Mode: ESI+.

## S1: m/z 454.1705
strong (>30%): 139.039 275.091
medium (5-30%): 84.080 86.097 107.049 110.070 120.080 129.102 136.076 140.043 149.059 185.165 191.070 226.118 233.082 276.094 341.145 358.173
[M+NH4]+ of C21H24O10; probably OCC1OC(Oc2cc(O)c3c(c2)OC(c2ccc(O)cc2)C(O)C3)C(O)C(O)C1O or a near isomer. Class: Flavonoids. A better scan would help confirm this. Estimated probability 0.78. It comes off at 4.4 min.
Annotated peaks: 275.091 C15H15O5+ | 233.082 C13H13O4+ | 191.070 C11H11O3+ | 149.059 C9H9O2+ | 139.039 C7H7O3+ | 107.049 C7H7O+
Candidates for C21H24O10 [M+NH4]+, with the chance of each: OCC1OC(Oc2cc(O)c3c(c2)OC(c2ccc(O)cc2)C(O)C3)C(O)C(O)C1O: 0.47 | epiafzelechin 3-o-beta-d-allopyranoside, OCC1OC(OC2Cc3c(O)cc(O)cc3OC2c2ccc(O)cc2)C(O)C(O)C1O: 0.07 | OCC1OC(Oc2cc(O)cc3c2CC(O)C(c2ccc(O)cc2)O3)C(O)C(O)C1O: 0.07 | O=C(Cc1ccc(O)cc1)Cc1c(O)cc(O)cc1OC1OC(CO)C(O)C(O)C1O: 0.05 | OCC1OC(Oc2ccc(C3Oc4cc(O)cc(O)c4CC3O)cc2)C(O)C(O)C1O: 0.04 | not listed: 0.30

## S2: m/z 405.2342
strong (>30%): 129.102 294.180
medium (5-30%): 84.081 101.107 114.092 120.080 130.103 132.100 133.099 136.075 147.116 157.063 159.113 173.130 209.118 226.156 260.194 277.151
Likely formula C17H32N4O7 ([M+H]+, ion C17H33N4O7+). Class: Polypeptides. A better scan would help confirm this. Estimated probability 0.91. It comes off at 4.4 min.
Annotated peaks: 294.180 C15H24N3O3+ | 277.151 C10H21N4O5+ | 226.156 C11H20N3O2+ | 209.118 C12H17O3+ | 159.113 C7H15N2O2+ | 147.116 C11H15+ | 136.075 C8H10NO+ | 114.092 C6H12NO+ | 101.107 C5H13N2+ | 84.081 C5H10N+
Candidates for C17H32N4O7 [M+H]+, with the chance of each: CC(C)CC(NC(=O)C(CO)NC(=O)C(NC(=O)C(N)CO)C(C)C)C(=O)O (in silico): 0.14 | CCC(C)C(NC(=O)C(CO)NC(=O)C(NC(=O)C(N)CO)C(C)C)C(=O)O (in silico): 0.05 | not listed: 0.81

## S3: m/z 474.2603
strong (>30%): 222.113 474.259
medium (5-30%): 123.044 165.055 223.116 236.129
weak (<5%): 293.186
Likely Di-dihydrocaffeoyl spermidine, O=C(CCc1ccc(O)c(O)c1)NCCCCNCCCNC(=O)CCc1ccc(O)c(O)c1 (C25H35N3O6, [M+H]+). Class: Phenols. Estimated probability 0.81. It comes off at 4.4 min.
Annotated peaks: 474.259 C25H36N3O6+ (precursor) | 236.129 C13H18NO3+ (piece *CCCCNC(=O)CCc1ccc(O)c(O)c1) | 222.113 C12H16NO3+ (piece *CCCNC(=O)CCc1ccc(O)c(O)c1) | 165.055 C9H9O3+ (piece *C(=O)CCc1ccc(O)c(O)c1) | 123.044 C7H7O2+ (piece *Cc1ccc(O)c(O)c1)
Candidates for C25H35N3O6 [M+H]+, with the chance of each: Di-dihydrocaffeoyl spermidine, O=C(CCc1ccc(O)c(O)c1)NCCCCNCCCNC(=O)CCc1ccc(O)c(O)c1: 0.81 | NCCCCN(CCCNC(=O)CCc1ccc(O)c(O)c1)C(=O)CCc1ccc(O)c(O)c1: 0.06 | NCCCNCCCCN(C(=O)CCc1ccc(O)c(O)c1)C(=O)CCc1ccc(O)c(O)c1: 0.03 | NCCCN(CCCCNC(=O)CCc1ccc(O)c(O)c1)C(=O)CCc1ccc(O)c(O)c1: 0.03 | not listed: 0.07

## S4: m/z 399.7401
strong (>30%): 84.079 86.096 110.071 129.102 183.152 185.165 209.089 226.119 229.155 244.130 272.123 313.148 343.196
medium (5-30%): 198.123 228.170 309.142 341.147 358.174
Low-mass fragments fit 86.096 C5H12N+. It comes off at 4.4 min.

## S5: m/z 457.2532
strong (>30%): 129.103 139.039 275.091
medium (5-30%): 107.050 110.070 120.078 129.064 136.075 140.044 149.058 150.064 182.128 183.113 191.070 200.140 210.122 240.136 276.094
Low-mass fragments fit 107.050 C7H7O+. It comes off at 4.4 min.

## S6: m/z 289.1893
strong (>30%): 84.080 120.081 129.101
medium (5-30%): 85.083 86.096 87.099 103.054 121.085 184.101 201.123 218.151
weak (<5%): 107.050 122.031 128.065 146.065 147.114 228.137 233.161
Low-mass fragments fit 103.054 C8H7+, 86.096 C5H12N+, 84.080 C5H10N+. It comes off at 4.4 min.

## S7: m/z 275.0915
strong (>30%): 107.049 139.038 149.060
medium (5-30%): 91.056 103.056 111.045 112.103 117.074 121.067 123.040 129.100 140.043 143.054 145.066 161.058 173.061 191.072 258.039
[M+H]+ of C15H14O5; a weak lead is Afzelechin, Oc1ccc(C2Oc3cc(O)cc(O)c3CC2O)cc1 or something close to it. A better scan would help confirm this. Estimated probability 0.51. It comes off at 4.4 min.
Annotated peaks: 149.060 C9H9O2+ | 145.066 C10H9O+ | 139.038 C7H7O3+ | 111.045 C6H7O2+ | 107.049 C7H7O+
Candidates for C15H14O5 [M+H]+, with the chance of each: Afzelechin, Oc1ccc(C2Oc3cc(O)cc(O)c3CC2O)cc1: 0.32 | Oritin, Oc1ccc(C2Oc3c(ccc(O)c3O)CC2O)cc1: 0.03 | not listed: 0.65

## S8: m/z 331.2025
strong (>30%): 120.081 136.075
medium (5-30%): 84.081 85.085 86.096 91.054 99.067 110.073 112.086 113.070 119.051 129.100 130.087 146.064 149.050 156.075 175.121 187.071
Ion formula probably C19H27N2O3+. Estimated probability 0.53. It comes off at 4.4 min.
Annotated peaks: 136.075 C8H10NO+ | 130.087 C6H12NO2+ | 113.070 C5H9N2O+ | 91.054 C7H7+ | 86.096 C5H12N+ | 84.081 C5H10N+

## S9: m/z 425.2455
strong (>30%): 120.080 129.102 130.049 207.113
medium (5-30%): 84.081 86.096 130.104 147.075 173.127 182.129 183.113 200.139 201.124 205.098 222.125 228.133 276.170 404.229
Low-mass fragments fit 147.075 C5H11N2O3+, 86.096 C5H12N+, 84.081 C5H10N+. It comes off at 4.4 min.

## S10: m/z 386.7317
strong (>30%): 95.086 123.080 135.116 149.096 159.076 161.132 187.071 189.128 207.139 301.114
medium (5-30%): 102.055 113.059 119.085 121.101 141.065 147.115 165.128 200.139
Low-mass fragments fit 165.128 C11H17O+, 161.132 C12H17+, 159.076 C6H11N2O3+, 121.101 C9H13+, 102.055 C4H8NO2+, 95.086 C7H11+. It comes off at 4.4 min.

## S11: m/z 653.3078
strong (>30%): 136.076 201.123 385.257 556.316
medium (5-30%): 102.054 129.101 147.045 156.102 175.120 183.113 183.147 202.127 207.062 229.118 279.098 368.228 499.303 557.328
Low-mass fragments fit 102.054 C4H8NO2+. It comes off at 4.5 min.

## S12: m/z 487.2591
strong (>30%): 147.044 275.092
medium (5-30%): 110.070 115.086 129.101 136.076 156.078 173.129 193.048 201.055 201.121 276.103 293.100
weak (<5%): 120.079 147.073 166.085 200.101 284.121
Low-mass fragments fit 136.076 C8H10NO+, 115.086 C5H11N2O+. It comes off at 4.5 min.

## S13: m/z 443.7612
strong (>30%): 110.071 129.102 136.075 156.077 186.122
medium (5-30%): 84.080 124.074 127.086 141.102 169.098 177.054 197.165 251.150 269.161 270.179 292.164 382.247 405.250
Low-mass fragments fit 84.080 C5H10N+. It comes off at 4.5 min.

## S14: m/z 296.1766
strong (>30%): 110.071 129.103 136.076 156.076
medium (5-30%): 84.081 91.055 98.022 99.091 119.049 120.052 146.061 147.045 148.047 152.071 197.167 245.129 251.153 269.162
Low-mass fragments fit 110.071 C5H8N3+, 99.091 C5H11N2+, 91.055 C7H7+, 84.081 C5H10N+. It comes off at 4.5 min.

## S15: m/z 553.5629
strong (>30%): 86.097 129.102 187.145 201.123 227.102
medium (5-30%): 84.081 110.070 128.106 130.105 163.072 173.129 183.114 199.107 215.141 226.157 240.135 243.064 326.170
Low-mass fragments fit 86.097 C5H12N+, 84.081 C5H10N+. It comes off at 4.5 min.

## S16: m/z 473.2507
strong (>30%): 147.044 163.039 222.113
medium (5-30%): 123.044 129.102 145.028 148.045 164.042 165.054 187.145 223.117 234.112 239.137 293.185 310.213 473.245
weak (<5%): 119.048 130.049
Ion formula probably C25H34N3O6+. The selected precursor is its M+1 isotope peak. Estimated probability 0.51. It comes off at 4.5 min.

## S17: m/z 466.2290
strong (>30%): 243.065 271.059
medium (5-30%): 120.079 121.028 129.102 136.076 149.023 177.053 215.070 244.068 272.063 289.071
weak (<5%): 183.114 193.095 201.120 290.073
Likely formula C21H31N5O7 ([M+H]+, ion C21H32N5O7+). Class: Polypeptides. A better scan would help confirm this. Estimated probability 0.92. It comes off at 4.5 min.
Annotated peaks: 289.071 C15H13O6+ | 215.070 C13H11O3+ | 149.023 C8H5O3+ | 136.076 C8H10NO+ | 121.028 C7H5O2+

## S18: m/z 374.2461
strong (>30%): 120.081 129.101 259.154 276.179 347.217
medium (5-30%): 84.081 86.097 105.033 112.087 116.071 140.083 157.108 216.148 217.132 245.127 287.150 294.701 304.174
Low-mass fragments fit 116.071 C5H10NO2+, 86.097 C5H12N+, 84.081 C5H10N+. It comes off at 4.6 min.

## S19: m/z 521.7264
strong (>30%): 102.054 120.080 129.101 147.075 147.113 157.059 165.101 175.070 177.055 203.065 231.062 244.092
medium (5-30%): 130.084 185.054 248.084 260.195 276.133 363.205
Low-mass fragments fit 147.075 C5H11N2O3+, 102.054 C4H8NO2+. It comes off at 4.6 min.

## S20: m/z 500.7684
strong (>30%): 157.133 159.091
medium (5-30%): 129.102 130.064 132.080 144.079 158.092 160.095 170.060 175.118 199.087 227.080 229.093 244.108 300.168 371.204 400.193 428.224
Low-mass fragments fit 159.091 C10H11N2+, 158.092 C6H12N3O2+. It comes off at 4.6 min.

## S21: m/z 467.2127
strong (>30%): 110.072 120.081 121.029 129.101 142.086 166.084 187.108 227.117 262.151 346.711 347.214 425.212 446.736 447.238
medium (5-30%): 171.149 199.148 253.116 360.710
Likely formula C21H30N4O8 ([M+H]+, ion C21H31N4O8+). A better scan would help confirm this. Estimated probability 0.83. It comes off at 4.6 min.
Annotated peaks: 227.117 C14H15N2O+ | 199.148 C15H19+ | 187.108 C8H15N2O3+ | 171.149 C9H19N2O+ | 142.086 C7H12NO2+ | 121.029 C7H5O2+ | 110.072 C5H8N3+
Candidates for C21H30N4O8 [M+H]+, with the chance of each: CC(C)C(NC(=O)C(N)CC(=O)O)C(=O)NC(CO)C(=O)NC(Cc1ccccc1)C(=O)O (in silico): 0.13 | not listed: 0.87

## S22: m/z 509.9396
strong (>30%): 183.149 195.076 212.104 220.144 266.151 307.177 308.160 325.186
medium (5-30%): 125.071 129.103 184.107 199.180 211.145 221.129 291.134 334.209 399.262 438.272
No confident match or formula. It comes off at 4.7 min.

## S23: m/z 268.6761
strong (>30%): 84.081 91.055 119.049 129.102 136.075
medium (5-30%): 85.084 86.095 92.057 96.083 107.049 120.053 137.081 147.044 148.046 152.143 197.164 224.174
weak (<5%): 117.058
No confident match or formula. It comes off at 4.7 min.

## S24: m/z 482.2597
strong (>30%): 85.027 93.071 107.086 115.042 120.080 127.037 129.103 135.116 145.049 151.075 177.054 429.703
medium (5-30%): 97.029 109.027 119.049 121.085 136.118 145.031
Low-mass fragments fit 107.086 C8H11+, 97.029 C5H5O2+, 93.071 C7H9+. It comes off at 4.7 min.

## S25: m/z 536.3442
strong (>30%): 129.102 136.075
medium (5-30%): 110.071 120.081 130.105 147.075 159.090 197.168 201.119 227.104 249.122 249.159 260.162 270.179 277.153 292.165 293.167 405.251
Likely formula C27H45N5O6 ([M+H]+, ion C27H46N5O6+). Class: Polypeptides. Estimated probability 0.80. It comes off at 4.7 min.
Annotated peaks: 405.251 C21H33N4O4+ | 292.165 C15H22N3O3+ | 270.179 C13H24N3O3+ | 260.162 C11H22N3O4+ | 249.159 C14H21N2O2+ | 110.071 C5H8N3+

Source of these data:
Organism: Solanum tuberosum
Instrument: maXis Impact
Preparation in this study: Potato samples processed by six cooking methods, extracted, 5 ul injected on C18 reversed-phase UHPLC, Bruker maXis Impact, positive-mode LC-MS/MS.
This injection: flesh color: Red; method: C18 reversed-phase, positive polarity, maXis Impact; material: potato tuber; strain: Mountain Rose; treatment: Steamed
Data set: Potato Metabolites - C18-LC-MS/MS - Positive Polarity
